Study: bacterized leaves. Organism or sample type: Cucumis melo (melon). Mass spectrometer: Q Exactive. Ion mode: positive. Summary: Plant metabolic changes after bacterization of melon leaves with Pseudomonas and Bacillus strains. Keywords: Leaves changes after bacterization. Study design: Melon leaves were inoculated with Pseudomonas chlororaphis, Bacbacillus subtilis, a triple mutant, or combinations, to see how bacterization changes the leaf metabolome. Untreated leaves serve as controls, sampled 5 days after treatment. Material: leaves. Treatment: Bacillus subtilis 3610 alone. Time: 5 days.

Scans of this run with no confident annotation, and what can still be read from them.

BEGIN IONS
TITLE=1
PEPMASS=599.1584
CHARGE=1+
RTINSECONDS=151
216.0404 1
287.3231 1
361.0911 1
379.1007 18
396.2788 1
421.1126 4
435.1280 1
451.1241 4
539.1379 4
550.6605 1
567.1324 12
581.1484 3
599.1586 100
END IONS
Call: Ion C24H32NaO16+, likely [M+Na]+ of C24H32O16; structure open.
Fragment ions: 599.1586 C24H32NaO16+ (precursor); 581.1484 C24H30NaO15+ loss of H2O; 567.1324 C23H28NaO15+ loss of CH4O; 539.1379 C22H28NaO14+ loss of C2H4O2; 451.1241 C21H23O11+; 379.1007 C16H20NaO9+

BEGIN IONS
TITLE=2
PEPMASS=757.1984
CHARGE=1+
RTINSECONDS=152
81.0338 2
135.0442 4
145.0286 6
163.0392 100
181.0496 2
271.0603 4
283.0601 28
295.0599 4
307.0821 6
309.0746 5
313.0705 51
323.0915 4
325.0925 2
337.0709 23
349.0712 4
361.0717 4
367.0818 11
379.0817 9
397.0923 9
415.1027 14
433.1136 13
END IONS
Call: [M+H]+ of C36H36O18; a weak lead is O=C(C=Cc1ccc(O)c(O)c1)OCC1OC(OC2C(c3c(O)cc4oc(-c5ccc(O)cc5)cc(=O)c4c3O)OC(CO)C(O)C2O)C(O)C(O)C1O or something close to it. Class: Flavonoids.
Possible structures for C36H36O18 [M+H]+ (probability): O=C(C=Cc1ccc(O)c(O)c1)OCC1OC(OC2C(c3c(O)cc4oc(-c5ccc(O)cc5)cc(=O)c4c3O)OC(CO)C(O)C2O)C(O)C(O)C1O: 23%; Isovitexin 7-O-(6'''-caffeoyl)-glucopyranoside, O=C(C=Cc1ccc(O)c(O)c1)OCC1OC(Oc2cc3oc(-c4ccc(O)cc4)cc(=O)c3c(O)c2C2OC(CO)C(O)C(O)C2O)C(O)C(O)C1O: 8%; something else: 69%
Fragment ions: 433.1136 C21H21O10+; 415.1027 C21H19O9+; 397.0923 C21H17O8+; 379.0817 C21H15O7+; 367.0818 C20H15O7+; 361.0717 C21H13O6+; 337.0709 C19H13O6+; 323.0915 C19H15O5+; 313.0705 C17H13O6+; 307.0821 C15H15O7+; 283.0601 C16H11O5+; 271.0603 C15H11O5+; 163.0392 C9H7O3+; 145.0286 C9H5O2+

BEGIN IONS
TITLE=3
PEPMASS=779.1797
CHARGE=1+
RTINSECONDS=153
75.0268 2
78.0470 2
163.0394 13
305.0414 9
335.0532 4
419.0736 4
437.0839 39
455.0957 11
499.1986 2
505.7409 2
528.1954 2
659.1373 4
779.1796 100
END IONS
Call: [M+Na]+ of C36H36O18; a weak lead is Isovitexin 7-O-(6'''-caffeoyl)-glucopyranoside, O=C(C=Cc1ccc(O)c(O)c1)OCC1OC(Oc2cc3oc(-c4ccc(O)cc4)cc(=O)c3c(O)c2C2OC(CO)C(O)C(O)C2O)C(O)C(O)C1O or something close to it.
Possible structures for C36H36O18 [M+Na]+ (probability): Isovitexin 7-O-(6'''-caffeoyl)-glucopyranoside, O=C(C=Cc1ccc(O)c(O)c1)OCC1OC(Oc2cc3oc(-c4ccc(O)cc4)cc(=O)c3c(O)c2C2OC(CO)C(O)C(O)C2O)C(O)C(O)C1O: 13%; O=C(C=Cc1ccc(O)c(O)c1)OCC1OC(OC2C(c3c(O)cc4oc(-c5ccc(O)cc5)cc(=O)c4c3O)OC(CO)C(O)C2O)C(O)C(O)C1O: 6%; something else: 81%
Fragment ions: 779.1796 C36H36NaO18+ (precursor); 499.1986 C27H31O9+; 437.0839 C21H18NaO9+; 419.0736 C21H16NaO8+; 335.0532 C17H12NaO6+; 305.0414 C16H10NaO5+; 163.0394 C9H7O3+

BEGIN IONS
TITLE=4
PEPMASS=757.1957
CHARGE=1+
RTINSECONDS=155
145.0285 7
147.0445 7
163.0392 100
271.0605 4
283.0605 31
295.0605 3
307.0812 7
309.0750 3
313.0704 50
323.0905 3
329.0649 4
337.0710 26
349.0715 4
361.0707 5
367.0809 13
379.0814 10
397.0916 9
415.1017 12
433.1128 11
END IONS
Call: [M+H]+ of C36H36O18; a weak lead is O=C(C=Cc1ccc(O)c(O)c1)OCC1OC(OC2C(c3c(O)cc4oc(-c5ccc(O)cc5)cc(=O)c4c3O)OC(CO)C(O)C2O)C(O)C(O)C1O or something close to it.
Possible structures for C36H36O18 [M+H]+ (probability): O=C(C=Cc1ccc(O)c(O)c1)OCC1OC(OC2C(c3c(O)cc4oc(-c5ccc(O)cc5)cc(=O)c4c3O)OC(CO)C(O)C2O)C(O)C(O)C1O: 23%; Isovitexin 7-O-(6'''-caffeoyl)-glucopyranoside, O=C(C=Cc1ccc(O)c(O)c1)OCC1OC(Oc2cc3oc(-c4ccc(O)cc4)cc(=O)c3c(O)c2C2OC(CO)C(O)C(O)C2O)C(O)C(O)C1O: 8%; something else: 69%
Fragment ions: 433.1128 C21H21O10+; 415.1017 C21H19O9+; 397.0916 C21H17O8+; 379.0814 C21H15O7+; 367.0809 C20H15O7+; 361.0707 C21H13O6+; 337.0710 C19H13O6+; 313.0704 C17H13O6+; 307.0812 C15H15O7+; 283.0605 C16H11O5+; 271.0605 C15H11O5+; 163.0392 C9H7O3+; 147.0445 C9H7O2+; 145.0285 C9H5O2+

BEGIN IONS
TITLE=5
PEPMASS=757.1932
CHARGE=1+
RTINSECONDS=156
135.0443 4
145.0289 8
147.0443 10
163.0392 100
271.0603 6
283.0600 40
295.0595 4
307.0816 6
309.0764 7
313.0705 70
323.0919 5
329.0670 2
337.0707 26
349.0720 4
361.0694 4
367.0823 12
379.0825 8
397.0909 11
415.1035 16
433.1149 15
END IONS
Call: Ranked ion formulas (unconfirmed): C43H33O13+ 0.55. The first would be C43H32O13 as [M+H]+. If C43H33O13+: assigned ions: 433.1149 C21H21O10+, 415.1035 C21H19O9+, 397.0909 C21H17O8+, 379.0825 C21H15O7+, 367.0823 C20H15O7+, 361.0694 C21H13O6+, 349.0720 C20H13O6+, 337.0707 C19H13O6+, 323.0919 C19H15O5+, 313.0705 C17H13O6+, 309.0764 C18H13O5+, 307.0816 C15H15O7+, 295.0595 C17H11O5+, 283.0600 C16H11O5+, 271.0603 C15H11O5+, 163.0392 C9H7O3+, 147.0443 C9H7O2+, 145.0289 C9H5O2+. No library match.

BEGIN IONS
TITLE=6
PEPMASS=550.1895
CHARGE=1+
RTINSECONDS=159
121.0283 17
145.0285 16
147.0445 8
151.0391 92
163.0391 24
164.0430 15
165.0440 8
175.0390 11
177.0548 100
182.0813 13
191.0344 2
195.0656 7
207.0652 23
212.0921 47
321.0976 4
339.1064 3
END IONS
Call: Ranked ion formulas (unconfirmed): C21H32N3O14+ 0.12. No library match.

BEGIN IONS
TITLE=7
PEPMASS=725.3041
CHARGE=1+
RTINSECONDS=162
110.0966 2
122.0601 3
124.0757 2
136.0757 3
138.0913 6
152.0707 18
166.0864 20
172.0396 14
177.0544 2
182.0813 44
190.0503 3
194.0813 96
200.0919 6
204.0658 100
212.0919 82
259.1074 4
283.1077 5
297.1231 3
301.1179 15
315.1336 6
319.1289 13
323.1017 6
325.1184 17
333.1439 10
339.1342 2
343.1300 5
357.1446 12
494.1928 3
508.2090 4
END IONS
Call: Low-mass fragments fit 152.0707 C8H10NO2+, 138.0913 C8H12NO+. No formula scored well. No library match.

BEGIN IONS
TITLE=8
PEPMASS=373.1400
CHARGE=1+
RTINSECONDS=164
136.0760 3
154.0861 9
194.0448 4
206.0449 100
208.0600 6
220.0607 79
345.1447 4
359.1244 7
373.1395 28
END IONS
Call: Tentative composition C19H21N2O6+.
Fragment ions: 373.1395 C19H21N2O6+ (precursor); 359.1244 C18H19N2O6+ loss of CH2; 345.1447 C18H21N2O5+ loss of CO; 220.0607 C11H10NO4+; 208.0600 C10H10NO4+; 206.0449 C10H8NO4+; 194.0448 C9H8NO4+; 154.0861 C8H12NO2+

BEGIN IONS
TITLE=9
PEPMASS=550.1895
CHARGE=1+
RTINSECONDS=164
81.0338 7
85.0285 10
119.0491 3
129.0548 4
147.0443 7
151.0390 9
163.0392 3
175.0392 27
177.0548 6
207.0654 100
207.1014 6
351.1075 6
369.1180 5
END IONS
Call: Low-mass fragments fit 85.0285 C4H5O2+, 81.0338 C5H5O+. Ranked ion formulas (unconfirmed): C30H32NO7S+ 0.41. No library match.

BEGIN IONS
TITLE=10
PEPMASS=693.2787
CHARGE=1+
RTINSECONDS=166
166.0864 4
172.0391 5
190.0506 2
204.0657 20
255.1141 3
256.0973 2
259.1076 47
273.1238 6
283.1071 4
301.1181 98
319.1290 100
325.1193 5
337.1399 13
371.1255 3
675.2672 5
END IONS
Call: Ion C35H41N4O11+, likely [M+H]+ of C35H40N4O11; structure open.
Fragment ions: 675.2672 C35H39N4O10+ loss of H2O; 337.1399 C16H21N2O6+; 325.1193 C18H17N2O4+; 319.1290 C16H19N2O5+; 301.1181 C16H17N2O4+; 283.1071 C16H15N2O3+; 273.1238 C15H17N2O3+; 259.1076 C14H15N2O3+; 204.0657 C11H10NO3+; 172.0391 C10H6NO2+; 166.0864 C9H12NO2+

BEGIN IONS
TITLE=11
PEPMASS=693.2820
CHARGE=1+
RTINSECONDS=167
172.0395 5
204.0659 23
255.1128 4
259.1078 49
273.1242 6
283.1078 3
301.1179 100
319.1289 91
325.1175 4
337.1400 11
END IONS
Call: Tentative composition C35H41N4O11+.
Fragment ions: 337.1400 C16H21N2O6+; 325.1175 C18H17N2O4+; 319.1289 C16H19N2O5+; 301.1179 C16H17N2O4+; 273.1242 C15H17N2O3+; 259.1078 C14H15N2O3+; 204.0659 C11H10NO3+; 172.0395 C10H6NO2+

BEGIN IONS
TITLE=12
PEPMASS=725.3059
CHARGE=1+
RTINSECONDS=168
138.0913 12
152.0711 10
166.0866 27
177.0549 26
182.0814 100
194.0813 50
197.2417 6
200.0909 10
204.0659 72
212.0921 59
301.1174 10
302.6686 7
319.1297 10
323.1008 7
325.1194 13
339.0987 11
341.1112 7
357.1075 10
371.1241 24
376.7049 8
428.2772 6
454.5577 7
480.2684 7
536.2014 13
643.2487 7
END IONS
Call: Low-mass fragments fit 152.0711 C8H10NO2+, 138.0913 C8H12NO+. No formula scored well. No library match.

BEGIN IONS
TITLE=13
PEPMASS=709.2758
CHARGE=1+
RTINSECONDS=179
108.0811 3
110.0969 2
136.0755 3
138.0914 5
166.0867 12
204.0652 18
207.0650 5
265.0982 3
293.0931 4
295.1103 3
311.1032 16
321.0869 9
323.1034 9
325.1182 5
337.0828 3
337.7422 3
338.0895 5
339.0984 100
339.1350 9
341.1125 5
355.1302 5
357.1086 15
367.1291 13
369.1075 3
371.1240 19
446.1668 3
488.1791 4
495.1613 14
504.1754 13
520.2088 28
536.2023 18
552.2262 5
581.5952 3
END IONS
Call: Low-mass fragments fit 166.0867 C9H12NO2+, 138.0914 C8H12NO+. No formula scored well. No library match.

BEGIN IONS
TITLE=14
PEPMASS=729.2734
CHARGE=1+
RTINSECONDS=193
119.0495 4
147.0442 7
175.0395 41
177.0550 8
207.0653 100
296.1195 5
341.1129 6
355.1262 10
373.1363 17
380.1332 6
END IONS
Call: Tentative composition C36H42N4NaO11+. This ion alone may not settle the call.
Fragment ions: 341.1129 C18H17N2O5+; 177.0550 C10H9O3+; 175.0395 C10H7O3+; 147.0442 C9H7O2+; 119.0495 C8H7O+

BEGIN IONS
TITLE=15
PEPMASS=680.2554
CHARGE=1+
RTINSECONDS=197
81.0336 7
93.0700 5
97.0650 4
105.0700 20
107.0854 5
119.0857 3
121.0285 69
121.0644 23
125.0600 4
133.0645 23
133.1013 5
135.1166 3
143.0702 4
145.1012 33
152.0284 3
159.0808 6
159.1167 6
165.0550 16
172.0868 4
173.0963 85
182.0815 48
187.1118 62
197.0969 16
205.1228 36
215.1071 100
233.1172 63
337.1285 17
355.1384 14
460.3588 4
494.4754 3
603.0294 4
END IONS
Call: Ranked ion formulas (unconfirmed): C32H42NO15+ 0.74. The first would be C32H38O15 as [M+NH4]+. If C32H42NO15+: fragment formulas: 355.1384 C17H23O8+, 337.1285 C17H21O7+, 233.1172 C14H17O3+, 215.1071 C14H15O2+, 205.1228 C13H17O2+, 197.0969 C14H13O+, 187.1118 C13H15O+, 182.0815 C9H12NO3+, 173.0963 C12H13O+, 165.0550 C9H9O3+, 159.1167 C12H15+, 159.0808 C11H11O+, 145.1012 C11H13+, 143.0702 C7H11O3+, 133.1013 C10H13+, 133.0645 C9H9O+, 121.0644 C8H9O+, 121.0285 C7H5O2+, 107.0854 C8H11+, 105.0700 C8H9+, 93.0700 C7H9+, 81.0336 C5H5O+. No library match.

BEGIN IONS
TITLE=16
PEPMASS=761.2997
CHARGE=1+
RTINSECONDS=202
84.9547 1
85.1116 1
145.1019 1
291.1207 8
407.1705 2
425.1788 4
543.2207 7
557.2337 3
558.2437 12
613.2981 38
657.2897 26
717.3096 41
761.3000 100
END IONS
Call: Ion C36H50NaO16+, likely [M+Na]+ of C36H50O16; structure open.
Fragment ions: 761.3000 C36H50NaO16+ (precursor); 717.3096 C35H50NaO14+ loss of CO2; 613.2981 C32H46NaO10+; 558.2437 C28H39NaO10+•; 425.1788 C19H30NaO9+; 407.1705 C21H27O8+; 291.1207 C14H20NaO5+
